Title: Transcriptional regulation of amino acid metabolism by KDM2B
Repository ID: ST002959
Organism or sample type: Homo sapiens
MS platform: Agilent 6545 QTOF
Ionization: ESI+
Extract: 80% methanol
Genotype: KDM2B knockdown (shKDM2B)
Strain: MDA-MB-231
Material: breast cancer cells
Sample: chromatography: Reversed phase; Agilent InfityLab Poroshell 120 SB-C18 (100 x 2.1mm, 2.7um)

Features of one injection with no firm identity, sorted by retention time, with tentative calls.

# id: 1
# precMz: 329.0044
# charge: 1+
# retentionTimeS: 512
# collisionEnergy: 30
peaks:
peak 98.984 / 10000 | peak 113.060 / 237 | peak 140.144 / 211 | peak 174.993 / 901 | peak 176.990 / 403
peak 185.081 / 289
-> Candidate ion formulas, none certain: C6H11N4O8P2+ (score 0.10, explains 77%).

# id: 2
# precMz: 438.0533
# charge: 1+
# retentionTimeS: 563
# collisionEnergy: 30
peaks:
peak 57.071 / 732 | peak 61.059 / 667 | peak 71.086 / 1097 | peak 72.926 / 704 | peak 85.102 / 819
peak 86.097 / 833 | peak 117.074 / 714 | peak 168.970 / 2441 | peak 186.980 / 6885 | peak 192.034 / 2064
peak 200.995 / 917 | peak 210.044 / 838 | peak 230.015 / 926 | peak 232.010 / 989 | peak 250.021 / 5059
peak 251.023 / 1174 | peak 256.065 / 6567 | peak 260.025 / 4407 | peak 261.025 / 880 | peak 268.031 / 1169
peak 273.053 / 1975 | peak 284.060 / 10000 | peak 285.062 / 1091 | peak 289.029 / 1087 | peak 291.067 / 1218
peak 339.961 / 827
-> Low-mass fragments fit 86.097 C5H12N+, 85.102 C6H13+, 71.086 C5H11+.

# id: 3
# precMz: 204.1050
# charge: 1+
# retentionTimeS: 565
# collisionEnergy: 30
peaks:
peak 55.019 / 502 (C3H3O+) | peak 57.071 / 482 (C4H9+) | peak 58.996 / 669 (C2H3S+) | peak 73.012 / 611 (C3H5S+) | peak 76.022 / 690 (C2H6NS+)
peak 81.070 / 2620 (C6H9+) | peak 83.086 / 589 (C6H11+) | peak 86.991 / 750 (C3H3OS+) | peak 89.941 / 395 | peak 95.017 / 573 (C2H7O2S+)
peak 100.113 / 7441 (C6H14N+) | peak 105.001 / 1091 (C3H5O2S+ (C6H13N lost)) | peak 105.936 / 727 | peak 109.066 / 920 (C7H9O+ (C2H9NOS lost)) | peak 113.964 / 637
peak 115.058 / 1718 (C6H11S+ (C3H7NO2 lost)) | peak 117.074 / 356 | peak 123.080 / 536 (C8H11O+ (CH7NOS lost)) | peak 126.056 / 653 (C6H8NO2+ (C3H10S lost)) | peak 128.951 / 7891
peak 138.056 / 1121 | peak 141.091 / 721 (C8H13O2+ (CH5NS lost)) | peak 144.065 / 404 | peak 146.962 / 2106 | peak 148.977 / 482
peak 149.961 / 2230 | peak 158.100 / 3301 (C8H16NS+ (CH2O2 lost)) | peak 161.097 / 623 | peak 167.973 / 710 | peak 169.087 / 1118
peak 173.883 / 363 | peak 185.138 / 428 | peak 186.076 / 372 | peak 187.078 / 10000 (C9H15O2S+ (NH3 lost)) | peak 188.083 / 533
peak 204.106 / 6538 (precursor)
-> Tentative composition C9H18NO2S+. This spectrum alone may not be enough to confirm it.
Possible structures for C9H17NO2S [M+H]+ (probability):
- 18% 2-pentyl-1,3-thiazolidine-4-carboxylic acid, CCCCCC1NC(C(=O)O)CS1
- 7% 2-pentan-2-yl-1,3-thiazolidine-4-carboxylic acid, CCCC(C)C1NC(C(=O)O)CS1
- 4% CC(C)CCC1NC(C(=O)O)CS1 (in silico)
- 71% not listed

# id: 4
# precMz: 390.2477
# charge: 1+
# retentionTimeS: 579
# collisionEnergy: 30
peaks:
peak 71.086 / 2900 (C5H11+) | peak 88.076 / 2151 | peak 89.060 / 1282 (C4H9O2+) | peak 97.065 / 2350 (C6H9O+) | peak 99.045 / 1694 (C5H7O2+)
peak 101.060 / 1948 (C5H9O2+) | peak 109.066 / 3391 (C7H9O+) | peak 110.123 / 932 | peak 111.081 / 2169 (C7H11O+) | peak 113.060 / 3728 (C6H9O2+)
peak 123.080 / 1632 (C8H11O+) | peak 125.097 / 1941 (C8H13O+) | peak 149.023 / 10000 | peak 153.092 / 2632 (C9H13O2+) | peak 167.033 / 965
peak 169.087 / 7930 (C9H13O3+) | peak 171.102 / 1243 (C9H15O3+) | peak 211.134 / 1028 (C12H19O3+) | peak 291.156 / 1077
-> The ion is C19H36NO7+.

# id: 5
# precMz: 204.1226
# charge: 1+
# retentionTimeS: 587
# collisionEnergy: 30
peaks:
peak 57.034 / 2629 (C3H5O+) | peak 69.071 / 643 (C5H9+) | peak 69.900 / 2710 | peak 75.027 / 492 | peak 77.006 / 468
peak 83.086 / 545 (C6H11+) | peak 84.960 / 494 | peak 85.065 / 9277 (C5H9O+) | peak 89.941 / 950 | peak 93.037 / 1158
peak 95.017 / 1552 | peak 101.080 / 408 | peak 105.936 / 1372 | peak 107.951 / 840 | peak 109.066 / 1112 (C7H9O+ (C2H9NO3 lost))
peak 113.060 / 1781 (C6H9O2+ (C3H9NO2 lost)) | peak 113.964 / 980 | peak 123.080 / 553 (C8H11O+ (CH7NO3 lost)) | peak 123.946 / 680 | peak 126.055 / 1012
peak 128.951 / 10000 | peak 130.967 / 739 | peak 131.071 / 1080 (C6H11O3+ (C3H7NO lost)) | peak 135.083 / 559 | peak 138.056 / 1478
peak 141.091 / 2342 (C8H13O2+ (CH5NO2 lost)) | peak 141.958 / 586 | peak 144.065 / 674 | peak 146.961 / 3541 | peak 149.025 / 888
peak 149.961 / 2175 | peak 167.973 / 1291 | peak 169.087 / 4255 (C9H13O3+ (H2O + NH3 lost)) | peak 172.977 / 596 | peak 185.071 / 683
peak 187.098 / 589 (C9H15O4+ (NH3 lost))
-> Likely formula C9H14O4 ([M+NH4]+, ion C9H18NO4+).
Possible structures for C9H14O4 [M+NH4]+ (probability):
- 21% 1,1-Cyclopentanediacetic acid, O=C(O)CC1(CC(=O)O)CCCC1
- 3% CC(=O)CCCC(=O)OCC=CO (in silico)
- 76% not listed

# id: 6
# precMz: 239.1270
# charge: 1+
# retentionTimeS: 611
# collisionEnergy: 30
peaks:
peak 57.071 / 2266 (C4H9+) | peak 58.066 / 3928 | peak 59.050 / 4553 (C3H7O+) | peak 81.071 / 3037 (C6H9+) | peak 84.054 / 1639
peak 89.060 / 9033 (C4H9O2+) | peak 95.086 / 4050 (C7H11+) | peak 105.034 / 8413 (C7H5O+) | peak 109.066 / 4128 (C7H9O+) | peak 121.101 / 2891 (C9H13+)
peak 123.080 / 4072 (C8H11O+) | peak 133.086 / 2612 (C6H13O3+) | peak 137.096 / 3274 (C9H13O+) | peak 163.075 / 10000 (C10H11O2+ (C3H8O2 lost)) | peak 175.114 / 2737
peak 179.106 / 4409 | peak 181.086 / 5952 (C10H13O3+ (C3H6O lost)) | peak 203.106 / 2014 | peak 221.120 / 2004 | peak 233.228 / 1713
-> Tentative composition C13H19O4+.

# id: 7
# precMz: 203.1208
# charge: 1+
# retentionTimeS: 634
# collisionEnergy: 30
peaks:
peak 51.960 / 161 | peak 55.055 / 171 | peak 73.971 / 188 | peak 76.022 / 157 | peak 83.086 / 1214 (C6H11+)
peak 95.017 / 519 | peak 97.065 / 225 | peak 103.033 / 212 | peak 109.032 / 307 | peak 111.081 / 455 (C7H11O+ (C2H8N2S lost))
peak 121.043 / 5747 (C3H9N2OS+ (C6H10 lost)) | peak 123.082 / 280 (C8H11O+ (CH8N2S lost)) | peak 125.097 / 280 (C8H13O+ (CH6N2S lost)) | peak 126.055 / 304 | peak 126.956 / 311
peak 138.056 / 291 | peak 143.086 / 622 | peak 144.065 / 311 | peak 157.087 / 238 | peak 158.064 / 233 (C7H12NOS+ (C2H7N lost))
peak 161.097 / 780 | peak 169.087 / 281 | peak 203.123 / 10000 (precursor)
-> Tentative composition C9H19N2OS+. This spectrum alone may not be enough to confirm it.

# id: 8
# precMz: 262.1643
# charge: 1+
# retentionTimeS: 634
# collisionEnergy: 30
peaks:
peak 84.960 / 8237 | peak 95.086 / 8216 (C7H11+) | peak 111.912 / 7763 | peak 121.102 / 10000 (C9H13+) | peak 127.076 / 7216 (C7H11O2+)
peak 153.092 / 8079 (C9H13O2+) | peak 167.107 / 8158 (C10H15O2+ (C2H9NO3 lost)) | peak 179.120 / 9691 | peak 186.054 / 6489
-> Tentative composition C12H24NO5+.

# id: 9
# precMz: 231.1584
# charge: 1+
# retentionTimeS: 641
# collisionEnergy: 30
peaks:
peak 57.071 / 2820 (C4H9+) | peak 58.066 / 1780 | peak 60.082 / 1248 | peak 69.071 / 1074 (C5H9+) | peak 83.086 / 1655 (C6H11+)
peak 84.960 / 1084 | peak 97.065 / 1395 (C6H9O+) | peak 109.101 / 3271 (C8H13+) | peak 111.081 / 2399 (C7H11O+) | peak 121.102 / 2622 (C9H13+)
peak 123.117 / 7866 (C9H15+) | peak 125.097 / 1135 (C8H13O+) | peak 135.117 / 1736 (C10H15+ (C2H8O4 lost)) | peak 137.096 / 3003 (C9H13O+ (C3H10O3 lost)) | peak 141.001 / 3318
peak 143.086 / 1147 (C11H11+ (CH12O4 lost)) | peak 149.132 / 5166 | peak 153.092 / 1125 (C9H13O2+ (C3H10O2 lost)) | peak 155.108 / 1311 (C9H15O2+ (C3H8O2 lost)) | peak 158.027 / 4717
peak 167.143 / 10000 (C11H19O+ (CH2O2 + H2O lost)) | peak 174.129 / 2957 | peak 177.129 / 3103 (C12H17O+ (3 H2O lost)) | peak 185.155 / 3586 (C11H21O2+ (CH2O2 lost)) | peak 195.137 / 1656
peak 201.825 / 1273 | peak 204.179 / 1299 | peak 214.089 / 3157
-> Likely formula C12H22O4 ([M+H]+, ion C12H23O4+).
Possible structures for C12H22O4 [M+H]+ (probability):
- 10% Dodecanedioic acid, O=C(O)CCCCCCCCCCC(=O)O
- 90% not listed

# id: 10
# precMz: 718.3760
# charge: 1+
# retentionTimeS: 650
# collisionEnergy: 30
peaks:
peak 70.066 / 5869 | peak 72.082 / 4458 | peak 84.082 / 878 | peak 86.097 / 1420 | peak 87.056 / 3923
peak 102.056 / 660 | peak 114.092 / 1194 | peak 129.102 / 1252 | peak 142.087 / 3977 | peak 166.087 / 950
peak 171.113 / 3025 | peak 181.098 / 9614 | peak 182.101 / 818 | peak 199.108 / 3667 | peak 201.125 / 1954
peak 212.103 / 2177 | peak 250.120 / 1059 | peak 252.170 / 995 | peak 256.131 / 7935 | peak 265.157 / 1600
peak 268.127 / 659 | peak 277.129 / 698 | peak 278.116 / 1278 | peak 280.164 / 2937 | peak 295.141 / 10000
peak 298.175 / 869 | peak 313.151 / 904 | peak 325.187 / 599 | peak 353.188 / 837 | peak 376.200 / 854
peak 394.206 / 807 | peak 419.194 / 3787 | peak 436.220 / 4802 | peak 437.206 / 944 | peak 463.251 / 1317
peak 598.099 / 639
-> Low-mass fragments fit 166.087 C9H12NO2+, 142.087 C7H12NO2+, 129.102 C6H13N2O+, 114.092 C6H12NO+, 87.056 C3H7N2O+, 86.097 C5H12N+, 72.082 C4H10N+.

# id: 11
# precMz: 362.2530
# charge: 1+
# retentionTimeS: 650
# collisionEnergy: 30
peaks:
peak 67.055 / 1710 (C5H7+) | peak 69.071 / 1849 (C5H9+) | peak 76.040 / 10000 (C2H6NO2+) | peak 81.071 / 2281 (C6H9+) | peak 85.066 / 1685 (C5H9O+)
peak 88.076 / 2603 (C4H10NO+) | peak 93.071 / 2012 (C7H9+) | peak 95.086 / 5176 (C7H11+) | peak 97.065 / 3767 (C6H9O+) | peak 99.045 / 2957 (C5H7O2+)
peak 101.060 / 1879 (C5H9O2+) | peak 109.101 / 5708 (C8H13+) | peak 111.081 / 2568 (C7H11O+) | peak 113.060 / 3774 (C6H9O2+) | peak 115.076 / 2235 (C6H11O2+)
peak 121.101 / 2335 (C9H13+) | peak 123.117 / 1666 (C9H15+) | peak 125.097 / 2527 (C8H13O+) | peak 126.109 / 1691 | peak 135.117 / 1715 (C10H15+)
peak 136.062 / 3845 | peak 140.142 / 2007 | peak 150.899 / 1996 | peak 169.085 / 1781 | peak 233.191 / 5156 (C16H25O+)
peak 246.128 / 1644 | peak 251.200 / 5732 | peak 270.162 / 1779 | peak 280.227 / 1936 | peak 326.235 / 1997
-> Tentative composition C18H36NO6+.

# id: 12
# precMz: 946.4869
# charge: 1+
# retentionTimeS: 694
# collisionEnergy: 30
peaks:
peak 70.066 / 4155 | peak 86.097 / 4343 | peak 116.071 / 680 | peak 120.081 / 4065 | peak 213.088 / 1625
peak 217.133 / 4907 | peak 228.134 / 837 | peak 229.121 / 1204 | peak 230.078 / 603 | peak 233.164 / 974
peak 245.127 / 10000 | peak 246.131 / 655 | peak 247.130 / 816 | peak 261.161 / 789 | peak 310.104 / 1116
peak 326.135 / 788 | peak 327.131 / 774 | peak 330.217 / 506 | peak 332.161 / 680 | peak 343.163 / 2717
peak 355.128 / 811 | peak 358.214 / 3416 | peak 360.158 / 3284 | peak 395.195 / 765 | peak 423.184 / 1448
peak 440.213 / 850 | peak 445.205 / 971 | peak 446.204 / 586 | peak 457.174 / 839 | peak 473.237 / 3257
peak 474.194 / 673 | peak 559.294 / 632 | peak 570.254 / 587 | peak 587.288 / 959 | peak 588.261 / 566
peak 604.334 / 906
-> Low-mass fragments fit 120.081 C8H10N+, 116.071 C5H10NO2+, 86.097 C5H12N+.

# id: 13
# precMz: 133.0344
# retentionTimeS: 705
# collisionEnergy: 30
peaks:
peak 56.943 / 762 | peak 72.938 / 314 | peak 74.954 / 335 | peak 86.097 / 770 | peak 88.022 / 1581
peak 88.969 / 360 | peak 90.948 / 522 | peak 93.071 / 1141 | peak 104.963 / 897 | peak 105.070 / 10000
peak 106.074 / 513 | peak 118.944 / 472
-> Unassigned.

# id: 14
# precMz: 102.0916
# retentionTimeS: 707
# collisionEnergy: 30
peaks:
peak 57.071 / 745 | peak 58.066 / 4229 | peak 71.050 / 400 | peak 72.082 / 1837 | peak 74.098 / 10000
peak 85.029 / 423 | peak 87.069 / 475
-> Mass differences fit CO to 74.098, CH2O to 72.082. Low-mass fragments fit 72.082 C4H10N+.

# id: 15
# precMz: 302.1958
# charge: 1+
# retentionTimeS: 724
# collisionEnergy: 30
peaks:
peak 78.955 / 3149 | peak 81.071 / 4736 (C6H9+) | peak 88.077 / 10000 (C4H10NO+) | peak 95.086 / 7163 (C7H11+) | peak 97.065 / 6074 (C6H9O+)
peak 99.045 / 8291 (C5H7O2+) | peak 107.086 / 4004 (C8H11+) | peak 109.101 / 4045 (C8H13+) | peak 111.044 / 5195 (C6H7O2+) | peak 113.060 / 3447 (C6H9O2+)
peak 115.076 / 5640 (C6H11O2+) | peak 121.102 / 4590 (C9H13+) | peak 123.080 / 5356 (C8H11O+) | peak 128.071 / 7896 (C6H10NO2+) | peak 133.101 / 4775 (C10H13+)
peak 135.117 / 4150 (C10H15+) | peak 180.992 / 3921 | peak 238.219 / 3948
-> Tentative composition C15H28NO5+.
